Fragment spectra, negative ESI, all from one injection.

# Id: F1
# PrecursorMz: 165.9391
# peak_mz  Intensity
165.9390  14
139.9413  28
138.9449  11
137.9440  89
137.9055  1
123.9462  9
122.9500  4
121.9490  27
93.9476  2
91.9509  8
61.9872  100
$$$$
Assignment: Reads as inorganic or metal-containing ion. Eluted at 7.4 min. Energy setting: 40.

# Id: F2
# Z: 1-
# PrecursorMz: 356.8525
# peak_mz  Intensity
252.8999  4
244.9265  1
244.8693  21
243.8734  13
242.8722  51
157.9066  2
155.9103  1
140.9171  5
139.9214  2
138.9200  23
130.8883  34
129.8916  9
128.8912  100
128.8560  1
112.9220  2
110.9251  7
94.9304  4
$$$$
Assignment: Reads as inorganic or metal-containing ion. Eluted at 7.4 min. Energy setting: 40.

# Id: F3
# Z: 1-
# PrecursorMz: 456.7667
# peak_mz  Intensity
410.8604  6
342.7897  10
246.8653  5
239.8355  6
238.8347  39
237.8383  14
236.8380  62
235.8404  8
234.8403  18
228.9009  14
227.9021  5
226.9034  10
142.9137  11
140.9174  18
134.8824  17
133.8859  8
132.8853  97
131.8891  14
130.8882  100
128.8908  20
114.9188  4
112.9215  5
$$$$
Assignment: Reads as inorganic or metal-containing ion. Eluted at 7.4 min. Energy setting: 40.

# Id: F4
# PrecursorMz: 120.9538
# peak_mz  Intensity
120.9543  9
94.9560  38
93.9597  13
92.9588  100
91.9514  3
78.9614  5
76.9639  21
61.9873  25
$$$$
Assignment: Reads as inorganic or metal-containing ion. Eluted at 7.4 min. Energy setting: 40.

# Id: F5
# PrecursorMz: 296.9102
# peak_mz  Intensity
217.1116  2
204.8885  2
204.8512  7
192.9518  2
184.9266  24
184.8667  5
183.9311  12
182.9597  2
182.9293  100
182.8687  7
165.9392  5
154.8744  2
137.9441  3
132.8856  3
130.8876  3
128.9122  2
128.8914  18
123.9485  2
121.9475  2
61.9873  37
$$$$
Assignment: Reads as inorganic or metal-containing ion. Eluted at 7.4 min. Energy setting: 40.

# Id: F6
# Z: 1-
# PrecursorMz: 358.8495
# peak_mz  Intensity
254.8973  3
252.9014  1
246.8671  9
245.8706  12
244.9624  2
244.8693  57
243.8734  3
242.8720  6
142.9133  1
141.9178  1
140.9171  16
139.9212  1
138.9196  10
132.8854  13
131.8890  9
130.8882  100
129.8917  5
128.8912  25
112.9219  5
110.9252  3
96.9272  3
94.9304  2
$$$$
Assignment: Reads as inorganic or metal-containing ion. Eluted at 7.4 min. Energy setting: 40.

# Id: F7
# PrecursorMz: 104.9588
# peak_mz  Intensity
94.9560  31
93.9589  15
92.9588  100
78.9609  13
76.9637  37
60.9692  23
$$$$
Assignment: Reads as inorganic or metal-containing ion. Eluted at 7.4 min. Energy setting: 40.

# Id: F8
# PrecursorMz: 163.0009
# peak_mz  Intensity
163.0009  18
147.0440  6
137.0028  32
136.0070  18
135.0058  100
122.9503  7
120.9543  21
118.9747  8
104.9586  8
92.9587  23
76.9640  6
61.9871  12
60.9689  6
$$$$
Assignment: Neutral losses: CO to 135.0058. No confident formula. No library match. The spectrum may be mixed. Eluted at 7.4 min. Energy setting: 40.

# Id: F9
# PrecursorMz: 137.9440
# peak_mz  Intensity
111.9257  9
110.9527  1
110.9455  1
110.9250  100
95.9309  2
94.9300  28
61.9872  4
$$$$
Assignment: Reads as inorganic or metal-containing ion. Eluted at 7.4 min. Energy setting: 40.

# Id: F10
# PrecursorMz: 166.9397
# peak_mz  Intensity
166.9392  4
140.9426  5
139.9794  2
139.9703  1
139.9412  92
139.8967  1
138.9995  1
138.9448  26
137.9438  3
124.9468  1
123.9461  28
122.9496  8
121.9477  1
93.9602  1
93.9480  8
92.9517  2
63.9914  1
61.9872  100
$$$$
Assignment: Reads as inorganic or metal-containing ion. Eluted at 7.4 min. Energy setting: 40.

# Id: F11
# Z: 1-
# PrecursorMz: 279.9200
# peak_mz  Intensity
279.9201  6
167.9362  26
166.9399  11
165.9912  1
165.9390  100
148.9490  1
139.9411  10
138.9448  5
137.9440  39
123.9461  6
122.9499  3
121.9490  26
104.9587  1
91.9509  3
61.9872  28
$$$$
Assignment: Reads as inorganic or metal-containing ion. Eluted at 7.4 min. Energy setting: 40.

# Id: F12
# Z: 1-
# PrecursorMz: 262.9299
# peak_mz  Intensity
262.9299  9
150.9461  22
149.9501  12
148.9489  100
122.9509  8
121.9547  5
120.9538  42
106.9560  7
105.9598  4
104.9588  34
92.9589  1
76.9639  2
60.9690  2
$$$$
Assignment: Reads as inorganic or metal-containing ion. Eluted at 7.4 min. Energy setting: 40.

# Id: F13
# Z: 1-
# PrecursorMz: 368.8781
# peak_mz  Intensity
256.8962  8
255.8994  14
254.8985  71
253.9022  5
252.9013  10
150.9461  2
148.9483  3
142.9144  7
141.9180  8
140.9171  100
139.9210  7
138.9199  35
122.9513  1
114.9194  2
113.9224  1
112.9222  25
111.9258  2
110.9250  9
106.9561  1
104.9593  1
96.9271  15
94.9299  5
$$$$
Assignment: Reads as inorganic or metal-containing ion. Eluted at 7.4 min. Energy setting: 40.

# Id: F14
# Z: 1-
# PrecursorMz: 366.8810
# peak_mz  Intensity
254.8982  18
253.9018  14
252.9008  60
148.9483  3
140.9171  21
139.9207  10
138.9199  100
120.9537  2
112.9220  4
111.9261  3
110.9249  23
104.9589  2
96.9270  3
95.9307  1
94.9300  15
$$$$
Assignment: Reads as inorganic or metal-containing ion. Eluted at 7.4 min. Energy setting: 40.

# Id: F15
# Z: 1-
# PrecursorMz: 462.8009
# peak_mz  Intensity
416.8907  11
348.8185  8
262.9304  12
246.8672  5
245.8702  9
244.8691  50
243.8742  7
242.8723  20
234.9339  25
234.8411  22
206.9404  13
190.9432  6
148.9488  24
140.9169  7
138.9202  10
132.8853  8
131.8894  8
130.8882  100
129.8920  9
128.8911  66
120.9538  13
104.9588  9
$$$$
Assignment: Reads as inorganic or metal-containing ion. Eluted at 7.4 min. Energy setting: 40.

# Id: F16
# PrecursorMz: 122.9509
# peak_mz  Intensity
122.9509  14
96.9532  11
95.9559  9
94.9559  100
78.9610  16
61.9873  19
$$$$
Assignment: Reads as inorganic or metal-containing ion. Eluted at 7.4 min. Energy setting: 40.

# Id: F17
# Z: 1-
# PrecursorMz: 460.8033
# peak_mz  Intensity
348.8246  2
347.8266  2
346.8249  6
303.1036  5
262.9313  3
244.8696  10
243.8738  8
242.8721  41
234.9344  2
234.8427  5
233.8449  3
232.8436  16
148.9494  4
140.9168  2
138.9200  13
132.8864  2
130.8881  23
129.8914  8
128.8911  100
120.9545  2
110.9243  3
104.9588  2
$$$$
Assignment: Reads as inorganic or metal-containing ion. Eluted at 7.4 min. Energy setting: 40.

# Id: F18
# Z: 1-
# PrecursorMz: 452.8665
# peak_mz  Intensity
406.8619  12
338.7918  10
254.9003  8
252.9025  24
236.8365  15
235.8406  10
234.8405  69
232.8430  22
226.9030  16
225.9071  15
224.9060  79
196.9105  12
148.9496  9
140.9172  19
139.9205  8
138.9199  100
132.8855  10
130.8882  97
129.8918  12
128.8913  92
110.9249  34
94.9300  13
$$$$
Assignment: Reads as inorganic or metal-containing ion. Eluted at 7.4 min. Energy setting: 40.

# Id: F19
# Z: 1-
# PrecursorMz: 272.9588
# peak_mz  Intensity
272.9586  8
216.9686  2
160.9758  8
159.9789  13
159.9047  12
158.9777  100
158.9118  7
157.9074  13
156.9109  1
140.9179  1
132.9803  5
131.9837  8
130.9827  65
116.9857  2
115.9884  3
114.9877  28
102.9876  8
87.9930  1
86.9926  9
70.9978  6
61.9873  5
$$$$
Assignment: Reads as inorganic or metal-containing ion. Eluted at 7.5 min. Energy setting: 40.

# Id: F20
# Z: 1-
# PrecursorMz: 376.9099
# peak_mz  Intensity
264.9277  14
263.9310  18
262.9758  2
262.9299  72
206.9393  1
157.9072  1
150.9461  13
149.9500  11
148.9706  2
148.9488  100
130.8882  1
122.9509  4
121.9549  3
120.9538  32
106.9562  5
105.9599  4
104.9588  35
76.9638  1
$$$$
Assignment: Reads as inorganic or metal-containing ion. Eluted at 7.5 min. Energy setting: 40.

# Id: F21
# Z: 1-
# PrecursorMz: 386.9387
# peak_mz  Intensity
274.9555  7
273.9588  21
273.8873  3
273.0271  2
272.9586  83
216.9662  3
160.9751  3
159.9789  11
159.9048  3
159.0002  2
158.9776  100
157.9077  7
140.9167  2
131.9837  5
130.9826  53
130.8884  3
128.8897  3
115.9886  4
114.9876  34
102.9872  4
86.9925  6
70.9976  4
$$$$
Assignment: Reads as inorganic or metal-containing ion. Eluted at 7.5 min. Energy setting: 40.

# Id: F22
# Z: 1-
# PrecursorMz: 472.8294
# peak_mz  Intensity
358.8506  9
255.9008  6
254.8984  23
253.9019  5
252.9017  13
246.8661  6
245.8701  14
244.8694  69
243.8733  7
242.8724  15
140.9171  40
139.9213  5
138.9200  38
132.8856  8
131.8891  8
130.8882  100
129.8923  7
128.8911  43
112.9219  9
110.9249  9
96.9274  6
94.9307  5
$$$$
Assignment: Reads as inorganic or metal-containing ion. Eluted at 7.5 min. Energy setting: 40.

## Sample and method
Source: Homo sapiens
Acquired on: Thermo Q Exactive HF-X Orbitrap
Study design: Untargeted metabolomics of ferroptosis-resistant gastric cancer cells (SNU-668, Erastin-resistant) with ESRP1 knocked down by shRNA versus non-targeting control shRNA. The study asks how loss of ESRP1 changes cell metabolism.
Material: gastric cancer cells
Genotype: non-targeting control shRNA
Method: negative ion mode
Strain: SNU-668 Erastin-resistant
Sample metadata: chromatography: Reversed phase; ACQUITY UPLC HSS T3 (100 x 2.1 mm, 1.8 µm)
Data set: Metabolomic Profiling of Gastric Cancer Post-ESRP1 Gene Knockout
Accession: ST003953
